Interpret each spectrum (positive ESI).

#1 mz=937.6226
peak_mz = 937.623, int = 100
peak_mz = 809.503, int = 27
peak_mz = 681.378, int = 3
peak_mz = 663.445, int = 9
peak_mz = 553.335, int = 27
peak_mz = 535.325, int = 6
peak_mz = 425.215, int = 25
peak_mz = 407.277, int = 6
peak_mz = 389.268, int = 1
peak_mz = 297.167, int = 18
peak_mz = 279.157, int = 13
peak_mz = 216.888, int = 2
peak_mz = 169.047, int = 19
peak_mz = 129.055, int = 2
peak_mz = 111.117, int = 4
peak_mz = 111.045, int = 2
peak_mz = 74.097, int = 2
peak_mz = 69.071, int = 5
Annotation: By mass alone: 129.055 C6H9O3+, 111.117 C8H15+, 111.045 C6H7O2+, 74.097 C4H12N+, 69.071 C5H9+. tR 11.3 min.

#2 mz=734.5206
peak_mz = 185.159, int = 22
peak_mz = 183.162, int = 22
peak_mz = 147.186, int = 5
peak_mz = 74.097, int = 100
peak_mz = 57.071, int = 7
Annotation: Formula candidates: C42H72NO9+ (53% of fragment height). By mass alone: 74.097 C4H12N+. tR 11.3 min.

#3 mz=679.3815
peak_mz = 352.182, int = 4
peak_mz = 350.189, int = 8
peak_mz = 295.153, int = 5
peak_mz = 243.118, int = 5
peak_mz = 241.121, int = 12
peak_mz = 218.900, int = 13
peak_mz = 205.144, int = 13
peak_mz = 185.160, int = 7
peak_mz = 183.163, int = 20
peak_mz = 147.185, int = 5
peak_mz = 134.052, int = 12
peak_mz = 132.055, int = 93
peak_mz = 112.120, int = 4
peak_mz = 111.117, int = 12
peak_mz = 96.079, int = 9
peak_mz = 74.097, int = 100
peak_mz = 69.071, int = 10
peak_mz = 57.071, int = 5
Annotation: By mass alone: 111.117 C8H15+, 74.097 C4H12N+, 69.071 C5H9+. tR 11.3 min.

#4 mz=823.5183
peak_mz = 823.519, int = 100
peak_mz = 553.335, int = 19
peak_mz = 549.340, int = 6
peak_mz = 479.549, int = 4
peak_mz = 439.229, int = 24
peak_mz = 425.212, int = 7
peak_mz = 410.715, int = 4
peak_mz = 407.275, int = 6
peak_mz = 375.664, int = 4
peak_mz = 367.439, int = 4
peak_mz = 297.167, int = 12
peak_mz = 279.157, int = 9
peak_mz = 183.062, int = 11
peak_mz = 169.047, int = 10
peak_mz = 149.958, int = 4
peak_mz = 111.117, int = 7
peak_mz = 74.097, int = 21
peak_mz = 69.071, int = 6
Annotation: By mass alone: 111.117 C8H15+, 74.097 C4H12N+, 69.071 C5H9+. tR 11.1 min.

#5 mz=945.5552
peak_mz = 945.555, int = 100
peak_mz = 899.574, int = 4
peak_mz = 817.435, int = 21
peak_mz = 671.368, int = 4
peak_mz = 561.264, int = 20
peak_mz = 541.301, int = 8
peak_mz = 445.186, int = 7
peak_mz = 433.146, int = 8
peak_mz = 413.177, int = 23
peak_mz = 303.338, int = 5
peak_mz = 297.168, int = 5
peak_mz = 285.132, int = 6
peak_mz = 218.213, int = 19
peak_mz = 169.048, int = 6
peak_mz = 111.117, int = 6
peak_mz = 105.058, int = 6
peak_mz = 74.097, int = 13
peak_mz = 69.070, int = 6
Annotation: By mass alone: 111.117 C8H15+, 74.097 C4H12N+, 69.070 C5H9+. tR 11.0 min.

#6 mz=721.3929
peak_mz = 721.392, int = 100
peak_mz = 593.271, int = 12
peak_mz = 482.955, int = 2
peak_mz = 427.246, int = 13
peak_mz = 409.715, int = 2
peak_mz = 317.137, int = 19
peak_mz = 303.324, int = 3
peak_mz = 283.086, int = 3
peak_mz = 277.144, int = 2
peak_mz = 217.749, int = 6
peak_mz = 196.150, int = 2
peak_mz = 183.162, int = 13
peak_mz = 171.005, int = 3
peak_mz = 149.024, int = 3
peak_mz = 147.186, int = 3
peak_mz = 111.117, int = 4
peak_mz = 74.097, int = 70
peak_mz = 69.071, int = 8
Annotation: By mass alone: 111.117 C8H15+, 74.097 C4H12N+, 69.071 C5H9+. tR 11.1 min.

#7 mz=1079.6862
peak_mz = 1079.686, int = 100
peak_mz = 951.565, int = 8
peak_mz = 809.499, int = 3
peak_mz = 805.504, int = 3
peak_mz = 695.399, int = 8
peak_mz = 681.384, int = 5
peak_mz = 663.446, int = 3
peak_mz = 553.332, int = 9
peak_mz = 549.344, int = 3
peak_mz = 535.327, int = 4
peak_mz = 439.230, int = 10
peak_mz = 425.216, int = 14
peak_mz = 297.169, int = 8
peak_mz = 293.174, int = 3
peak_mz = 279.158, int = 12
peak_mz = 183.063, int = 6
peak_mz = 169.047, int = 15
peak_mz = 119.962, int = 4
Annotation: No confident match or formula. tR 11.5 min.

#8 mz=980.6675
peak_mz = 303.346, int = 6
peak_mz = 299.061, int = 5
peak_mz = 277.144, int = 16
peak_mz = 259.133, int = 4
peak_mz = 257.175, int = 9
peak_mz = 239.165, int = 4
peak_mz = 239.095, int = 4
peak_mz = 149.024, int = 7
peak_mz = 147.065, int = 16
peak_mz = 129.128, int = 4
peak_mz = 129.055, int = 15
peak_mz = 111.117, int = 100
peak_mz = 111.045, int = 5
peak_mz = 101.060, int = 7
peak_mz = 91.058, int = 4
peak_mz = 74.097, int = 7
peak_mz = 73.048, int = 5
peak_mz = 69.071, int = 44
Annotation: By mass alone: 147.065 C6H11O4+, 129.055 C6H9O3+, 111.117 C8H15+, 111.045 C6H7O2+, 101.060 C5H9O2+, 74.097 C4H12N+, 69.071 C5H9+. tR 11.5 min.

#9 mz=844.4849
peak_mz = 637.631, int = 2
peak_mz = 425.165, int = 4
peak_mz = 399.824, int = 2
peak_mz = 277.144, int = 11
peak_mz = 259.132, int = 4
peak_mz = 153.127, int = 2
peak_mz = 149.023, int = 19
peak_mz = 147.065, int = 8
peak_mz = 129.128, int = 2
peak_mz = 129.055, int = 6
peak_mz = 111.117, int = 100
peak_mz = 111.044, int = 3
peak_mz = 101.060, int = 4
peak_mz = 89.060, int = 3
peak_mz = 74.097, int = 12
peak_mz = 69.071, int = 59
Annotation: By mass alone: 111.117 C8H15+, 74.097 C4H12N+, 69.071 C5H9+. tR 11.0 min.

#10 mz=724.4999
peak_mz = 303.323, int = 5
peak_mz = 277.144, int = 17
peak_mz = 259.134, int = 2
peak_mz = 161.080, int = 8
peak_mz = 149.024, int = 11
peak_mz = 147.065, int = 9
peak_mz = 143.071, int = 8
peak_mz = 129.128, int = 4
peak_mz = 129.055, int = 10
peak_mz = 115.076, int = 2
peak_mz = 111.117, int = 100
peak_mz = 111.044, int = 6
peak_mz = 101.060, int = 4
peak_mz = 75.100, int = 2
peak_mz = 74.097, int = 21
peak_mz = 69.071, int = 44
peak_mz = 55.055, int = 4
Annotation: Formula candidates: C40H70NO10+ (79% of fragment height). Assuming C40H70NO10+: assigned ions: 277.144 C16H21O4+, 161.080 C7H13O4+, 149.024 C8H5O3+, 147.065 C6H11O4+, 143.071 C7H11O3+, 129.055 C6H9O3+, 111.117 C8H15+, 111.044 C6H7O2+, 74.097 C4H12N+, 69.071 C5H9+, 55.055 C4H7+. tR 10.9 min.

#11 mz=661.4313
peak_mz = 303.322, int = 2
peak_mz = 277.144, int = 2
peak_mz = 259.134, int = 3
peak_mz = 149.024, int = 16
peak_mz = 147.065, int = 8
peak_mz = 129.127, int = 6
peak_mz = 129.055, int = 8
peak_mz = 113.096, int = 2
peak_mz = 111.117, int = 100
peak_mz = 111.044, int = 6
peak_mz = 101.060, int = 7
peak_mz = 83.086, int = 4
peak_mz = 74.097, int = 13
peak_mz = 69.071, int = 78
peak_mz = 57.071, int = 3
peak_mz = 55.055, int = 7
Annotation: Tentative composition C38H61O9+. tR 10.9 min.
Peak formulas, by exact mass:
- 55.055 C4H7+
- 69.071 C5H9+
- 83.086 C6H11+
- 101.060 C5H9O2+
- 111.044 C6H7O2+
- 111.117 C8H15+
- 129.055 C6H9O3+
- 129.127 C8H17O+
- 147.065 C6H11O4+
- 149.024 C8H5O3+

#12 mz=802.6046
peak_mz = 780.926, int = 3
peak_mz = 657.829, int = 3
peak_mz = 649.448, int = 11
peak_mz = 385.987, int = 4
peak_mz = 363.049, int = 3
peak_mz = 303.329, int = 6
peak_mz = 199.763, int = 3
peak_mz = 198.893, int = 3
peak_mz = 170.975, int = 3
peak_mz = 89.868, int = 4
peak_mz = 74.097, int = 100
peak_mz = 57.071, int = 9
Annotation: By mass alone: 74.097 C4H12N+, 57.071 C4H9+. tR 11.2 min.

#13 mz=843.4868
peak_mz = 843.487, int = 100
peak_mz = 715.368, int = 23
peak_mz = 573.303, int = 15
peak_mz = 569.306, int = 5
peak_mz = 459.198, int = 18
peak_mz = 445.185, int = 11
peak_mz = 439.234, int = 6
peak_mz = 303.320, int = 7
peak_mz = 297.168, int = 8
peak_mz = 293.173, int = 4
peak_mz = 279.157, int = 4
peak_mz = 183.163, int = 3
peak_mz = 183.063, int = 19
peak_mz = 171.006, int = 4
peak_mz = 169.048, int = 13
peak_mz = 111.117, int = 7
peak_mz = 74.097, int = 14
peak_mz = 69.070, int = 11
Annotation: By mass alone: 111.117 C8H15+, 69.070 C5H9+. tR 11.2 min.

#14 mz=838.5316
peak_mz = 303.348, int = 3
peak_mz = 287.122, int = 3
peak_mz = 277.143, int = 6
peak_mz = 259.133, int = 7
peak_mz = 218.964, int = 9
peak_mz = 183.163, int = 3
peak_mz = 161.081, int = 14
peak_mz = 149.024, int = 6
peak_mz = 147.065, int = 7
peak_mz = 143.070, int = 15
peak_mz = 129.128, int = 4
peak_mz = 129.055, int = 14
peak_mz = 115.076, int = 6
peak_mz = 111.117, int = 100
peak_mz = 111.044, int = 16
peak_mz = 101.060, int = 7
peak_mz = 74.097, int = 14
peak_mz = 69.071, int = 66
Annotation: By mass alone: 129.055 C6H9O3+, 115.076 C6H11O2+, 111.117 C8H15+, 111.044 C6H7O2+, 101.060 C5H9O2+, 74.097 C4H12N+, 69.071 C5H9+. tR 11.2 min.

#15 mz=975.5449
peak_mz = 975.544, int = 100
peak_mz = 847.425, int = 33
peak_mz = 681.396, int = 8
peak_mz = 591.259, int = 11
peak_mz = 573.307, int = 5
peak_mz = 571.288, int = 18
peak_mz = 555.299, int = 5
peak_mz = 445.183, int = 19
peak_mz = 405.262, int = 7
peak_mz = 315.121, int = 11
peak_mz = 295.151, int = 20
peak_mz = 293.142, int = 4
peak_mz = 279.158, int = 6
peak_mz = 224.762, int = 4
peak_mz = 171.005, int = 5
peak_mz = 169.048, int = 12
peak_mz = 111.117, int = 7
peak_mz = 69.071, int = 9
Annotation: By mass alone: 111.117 C8H15+, 69.071 C5H9+. tR 11.6 min.

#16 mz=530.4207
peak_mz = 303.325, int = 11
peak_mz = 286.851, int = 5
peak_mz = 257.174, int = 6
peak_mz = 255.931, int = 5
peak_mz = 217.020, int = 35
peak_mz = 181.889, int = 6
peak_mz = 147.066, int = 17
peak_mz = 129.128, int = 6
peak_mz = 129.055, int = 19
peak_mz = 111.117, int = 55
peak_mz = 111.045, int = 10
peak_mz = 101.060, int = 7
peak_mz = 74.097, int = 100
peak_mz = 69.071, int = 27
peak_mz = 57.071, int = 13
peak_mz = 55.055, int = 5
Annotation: Tentative composition C33H56NO4+. tR 10.9 min.
Peak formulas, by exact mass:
- 55.055 C4H7+
- 57.071 C4H9+
- 69.071 C5H9+
- 74.097 C4H12N+
- 101.060 C5H9O2+
- 111.045 C6H7O2+
- 111.117 C8H15+
- 129.055 C6H9O3+
- 129.128 C8H17O+
- 147.066 C6H11O4+

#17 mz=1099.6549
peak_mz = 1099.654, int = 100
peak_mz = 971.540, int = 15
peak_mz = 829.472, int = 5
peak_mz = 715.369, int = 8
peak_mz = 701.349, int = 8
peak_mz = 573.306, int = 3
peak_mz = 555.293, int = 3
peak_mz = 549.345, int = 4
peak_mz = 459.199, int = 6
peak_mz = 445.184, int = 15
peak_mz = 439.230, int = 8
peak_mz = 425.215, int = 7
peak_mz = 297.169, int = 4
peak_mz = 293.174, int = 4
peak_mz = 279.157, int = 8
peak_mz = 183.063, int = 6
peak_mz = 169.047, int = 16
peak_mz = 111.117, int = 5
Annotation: By mass alone: 111.117 C8H15+. tR 11.7 min.

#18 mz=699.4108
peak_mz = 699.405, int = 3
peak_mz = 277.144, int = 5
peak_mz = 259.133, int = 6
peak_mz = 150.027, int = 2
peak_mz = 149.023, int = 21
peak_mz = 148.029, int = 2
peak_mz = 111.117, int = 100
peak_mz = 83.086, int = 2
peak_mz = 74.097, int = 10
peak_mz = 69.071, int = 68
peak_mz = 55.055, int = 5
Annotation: By mass alone: 149.023 C8H5O3+, 111.117 C8H15+, 74.097 C4H12N+, 69.071 C5H9+. Possible markers: 149.023 (phthalate). tR 11.1 min.

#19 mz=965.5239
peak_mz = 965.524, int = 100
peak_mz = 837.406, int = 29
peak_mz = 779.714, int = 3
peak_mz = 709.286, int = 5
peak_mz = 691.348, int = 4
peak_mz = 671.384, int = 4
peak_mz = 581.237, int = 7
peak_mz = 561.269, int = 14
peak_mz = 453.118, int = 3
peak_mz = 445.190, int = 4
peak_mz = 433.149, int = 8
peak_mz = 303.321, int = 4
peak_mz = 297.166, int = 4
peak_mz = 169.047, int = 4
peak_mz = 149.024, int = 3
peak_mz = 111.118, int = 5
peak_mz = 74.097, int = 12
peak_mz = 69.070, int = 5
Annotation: By mass alone: 111.118 C8H15+, 69.070 C5H9+. tR 11.1 min.

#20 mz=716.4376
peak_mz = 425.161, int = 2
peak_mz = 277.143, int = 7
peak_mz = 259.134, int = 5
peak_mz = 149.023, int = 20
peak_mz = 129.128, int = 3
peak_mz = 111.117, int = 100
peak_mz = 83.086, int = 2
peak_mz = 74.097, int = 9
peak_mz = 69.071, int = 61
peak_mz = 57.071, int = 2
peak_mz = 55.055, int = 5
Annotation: Formula candidates: C40H62NO10+ (79% of fragment height). Assuming C40H62NO10+: fragments: 277.143 C16H21O4+, 259.134 C16H19O3+, 149.023 C8H5O3+, 111.117 C8H15+, 74.097 C4H12N+, 69.071 C5H9+, 55.055 C4H7+. tR 11.1 min.

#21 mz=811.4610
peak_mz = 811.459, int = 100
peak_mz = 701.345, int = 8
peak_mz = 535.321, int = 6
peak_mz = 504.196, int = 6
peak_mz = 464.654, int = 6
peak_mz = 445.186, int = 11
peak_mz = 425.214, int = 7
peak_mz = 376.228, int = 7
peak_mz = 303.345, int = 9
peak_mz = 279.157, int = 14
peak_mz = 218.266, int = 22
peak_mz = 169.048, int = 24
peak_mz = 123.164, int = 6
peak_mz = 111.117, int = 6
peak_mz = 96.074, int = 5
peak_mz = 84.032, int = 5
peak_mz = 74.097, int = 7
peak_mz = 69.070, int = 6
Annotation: Tentative composition C44H68NaO12+. tR 11.6 min.

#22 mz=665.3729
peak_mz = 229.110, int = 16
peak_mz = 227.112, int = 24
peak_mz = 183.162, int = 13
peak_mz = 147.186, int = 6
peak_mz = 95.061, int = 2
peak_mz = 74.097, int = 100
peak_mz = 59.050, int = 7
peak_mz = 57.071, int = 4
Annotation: By mass alone: 74.097 C4H12N+, 59.050 C3H7O+. tR 11.3 min.

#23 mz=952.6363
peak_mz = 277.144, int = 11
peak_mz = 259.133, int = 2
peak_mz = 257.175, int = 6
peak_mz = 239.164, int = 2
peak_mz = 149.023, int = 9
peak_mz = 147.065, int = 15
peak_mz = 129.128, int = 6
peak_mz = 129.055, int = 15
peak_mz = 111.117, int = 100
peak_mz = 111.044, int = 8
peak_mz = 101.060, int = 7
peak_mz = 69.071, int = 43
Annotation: By mass alone: 149.023 C8H5O3+, 129.128 C8H17O+, 129.055 C6H9O3+, 111.117 C8H15+, 111.044 C6H7O2+, 101.060 C5H9O2+, 69.071 C5H9+. tR 11.5 min.

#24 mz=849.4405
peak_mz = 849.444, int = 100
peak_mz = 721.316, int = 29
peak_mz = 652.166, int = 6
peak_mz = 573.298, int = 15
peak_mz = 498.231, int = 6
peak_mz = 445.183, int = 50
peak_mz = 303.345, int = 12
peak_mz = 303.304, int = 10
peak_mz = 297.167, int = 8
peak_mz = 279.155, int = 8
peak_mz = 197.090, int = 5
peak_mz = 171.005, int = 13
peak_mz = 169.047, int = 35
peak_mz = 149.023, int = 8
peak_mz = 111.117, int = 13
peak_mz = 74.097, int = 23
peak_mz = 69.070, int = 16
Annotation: By mass alone: 149.023 C8H5O3+, 111.117 C8H15+, 74.097 C4H12N+, 69.070 C5H9+. tR 11.0 min.

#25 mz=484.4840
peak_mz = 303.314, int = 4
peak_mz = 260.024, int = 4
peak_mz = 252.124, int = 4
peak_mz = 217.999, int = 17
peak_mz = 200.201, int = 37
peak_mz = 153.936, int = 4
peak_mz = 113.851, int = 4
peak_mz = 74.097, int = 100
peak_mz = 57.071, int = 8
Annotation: Formula candidates: C29H62N3O2+ (49% of fragment height). By mass alone: 74.097 C4H12N+. tR 11.6 min.

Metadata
Source given for the study: environmental samples
Instrument: Q Exactive HF
Preparation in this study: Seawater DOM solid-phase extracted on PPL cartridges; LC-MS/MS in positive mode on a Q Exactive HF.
Setting: ocean cast 43
Material: seawater dissolved organic matter
Method: LC-MS/MS positive mode, Q Exactive HF
Extract: PPL solid-phase extraction
Data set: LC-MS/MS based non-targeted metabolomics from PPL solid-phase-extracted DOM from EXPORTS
Keywords: DOM, LC-MS/MS
Accession: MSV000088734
